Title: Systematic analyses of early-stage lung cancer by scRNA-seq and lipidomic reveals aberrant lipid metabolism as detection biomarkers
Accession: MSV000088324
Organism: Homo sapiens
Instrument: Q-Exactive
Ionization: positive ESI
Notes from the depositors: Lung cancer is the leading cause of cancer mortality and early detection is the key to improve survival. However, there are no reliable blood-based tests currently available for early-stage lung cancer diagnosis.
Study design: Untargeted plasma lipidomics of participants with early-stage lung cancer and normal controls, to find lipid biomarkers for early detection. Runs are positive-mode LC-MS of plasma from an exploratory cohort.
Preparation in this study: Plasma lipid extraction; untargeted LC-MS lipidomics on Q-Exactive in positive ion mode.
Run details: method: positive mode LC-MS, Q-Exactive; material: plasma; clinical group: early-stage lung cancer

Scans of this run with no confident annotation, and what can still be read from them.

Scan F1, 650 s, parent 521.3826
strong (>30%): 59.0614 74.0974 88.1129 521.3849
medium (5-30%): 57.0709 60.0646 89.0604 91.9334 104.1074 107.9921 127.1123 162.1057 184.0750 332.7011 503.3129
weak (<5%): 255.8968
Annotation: Assigned ions: 127.1123 C8H15O+, 57.0709 C4H9+. The ion is C29H54NaO6+. Some main peaks are unassigned, so the spectrum may be mixed.

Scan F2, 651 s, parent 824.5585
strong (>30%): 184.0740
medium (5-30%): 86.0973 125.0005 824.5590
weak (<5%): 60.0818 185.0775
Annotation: Likely the lipid PC 36:2 (C44H84NO8P, [M+K]+). Another ion of the same compound would help confirm this. Estimated probability 0.71.

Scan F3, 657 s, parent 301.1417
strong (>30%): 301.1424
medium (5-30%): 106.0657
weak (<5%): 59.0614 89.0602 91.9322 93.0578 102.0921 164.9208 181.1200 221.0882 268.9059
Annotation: By mass alone: 106.0657 C7H8N+, 89.0602 C4H9O2+, 59.0614 C2H7N2+.

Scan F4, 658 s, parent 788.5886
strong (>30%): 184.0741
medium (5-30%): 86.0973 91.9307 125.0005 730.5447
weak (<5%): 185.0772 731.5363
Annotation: Ion formula probably C42H83N3O8P+. Estimated probability 0.67.

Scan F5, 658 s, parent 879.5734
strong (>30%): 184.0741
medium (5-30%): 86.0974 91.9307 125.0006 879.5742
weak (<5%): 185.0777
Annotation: Ion formula probably C45H85NO13P+. What was isolated is the M+1 isotope of that ion. Estimated probability 0.58.

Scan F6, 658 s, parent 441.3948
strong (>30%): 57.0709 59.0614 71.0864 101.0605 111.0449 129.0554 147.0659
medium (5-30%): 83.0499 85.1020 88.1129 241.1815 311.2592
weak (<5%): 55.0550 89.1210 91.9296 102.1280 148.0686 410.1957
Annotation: Peaks explained: 147.0659 C6H11O4+, 129.0554 C6H9O3+, 111.0449 C6H7O2+, 101.0605 C5H9O2+, 71.0864 C5H11+, 57.0709 C4H9+. C27H53O4+; most likely C27H52O4 as [M+H]+. No structure assigned. Class: Fatty Acyls. Estimated probability 0.90.
Structure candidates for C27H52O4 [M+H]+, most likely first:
  CCCCCCCCCCCCCOC(=O)CCCCC(=O)OCCCCCCCC (in silico) (14%)
  something else (86%)

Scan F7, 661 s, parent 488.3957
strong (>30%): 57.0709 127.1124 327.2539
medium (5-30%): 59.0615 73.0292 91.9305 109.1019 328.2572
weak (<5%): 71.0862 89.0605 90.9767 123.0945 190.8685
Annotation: Ion formula probably C27H54NO6+.

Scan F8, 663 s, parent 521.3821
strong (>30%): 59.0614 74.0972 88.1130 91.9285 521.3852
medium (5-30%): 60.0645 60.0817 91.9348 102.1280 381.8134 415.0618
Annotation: The ion is C29H54NaO6+. This scan alone may not settle the call. Some main peaks are unassigned, so the spectrum may be mixed.

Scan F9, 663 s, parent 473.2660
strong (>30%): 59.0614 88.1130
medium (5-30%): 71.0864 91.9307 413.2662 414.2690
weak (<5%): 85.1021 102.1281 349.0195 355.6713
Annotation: By mass alone: 88.1130 C5H14N+, 71.0864 C5H11+, 59.0614 C2H7N2+. Tentative formulas, best first: C26H37N2O6+ 0.25.

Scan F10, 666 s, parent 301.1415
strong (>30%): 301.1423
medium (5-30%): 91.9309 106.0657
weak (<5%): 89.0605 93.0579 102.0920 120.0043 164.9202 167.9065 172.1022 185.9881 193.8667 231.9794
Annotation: By mass alone: 106.0657 C7H8N+, 89.0605 C4H9O2+.

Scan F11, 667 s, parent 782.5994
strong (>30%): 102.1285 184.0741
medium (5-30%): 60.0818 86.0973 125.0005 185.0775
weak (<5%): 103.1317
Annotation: By mass alone: 102.1285 C6H16N+, 86.0973 C5H12N+, 60.0818 C3H10N+.

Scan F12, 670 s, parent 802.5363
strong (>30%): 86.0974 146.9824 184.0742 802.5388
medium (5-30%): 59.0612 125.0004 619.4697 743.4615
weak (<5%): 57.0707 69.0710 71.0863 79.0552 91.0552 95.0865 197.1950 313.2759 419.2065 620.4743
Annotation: Ion formula probably C44H78NNaO8P+. Class: Glycerophospholipids. Estimated probability 0.87.

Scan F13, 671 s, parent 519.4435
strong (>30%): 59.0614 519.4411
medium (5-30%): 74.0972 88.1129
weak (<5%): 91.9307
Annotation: Ion formula probably C31H60NaO4+. Another ion of the same compound would help confirm this. Some main peaks are unassigned, so the spectrum may be mixed.

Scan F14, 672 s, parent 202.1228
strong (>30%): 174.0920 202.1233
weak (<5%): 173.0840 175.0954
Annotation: Neutral losses: C2H4 to 174.0920. [M+H]+ of C13H15NO; best candidate, uncertain: 6-ethoxy-2,4-dimethylquinoline, CCOc1ccc2nc(C)cc(C)c2c1. Class: Quinolines and derivatives. Estimated probability 0.67.
Structure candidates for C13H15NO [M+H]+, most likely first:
  6-ethoxy-2,4-dimethylquinoline, CCOc1ccc2nc(C)cc(C)c2c1 (67%)
  something else (33%)

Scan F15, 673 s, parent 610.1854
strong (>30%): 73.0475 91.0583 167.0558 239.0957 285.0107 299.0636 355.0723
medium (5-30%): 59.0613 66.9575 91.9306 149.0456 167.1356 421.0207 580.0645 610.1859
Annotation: Reads as siloxane background ion. Estimated probability 0.95.

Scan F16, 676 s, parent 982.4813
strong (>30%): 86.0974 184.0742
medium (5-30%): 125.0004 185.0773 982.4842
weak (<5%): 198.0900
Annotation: Ion formula probably C49H79KNNaO13P+. Another ion of the same compound would help confirm this. Estimated probability 0.60.
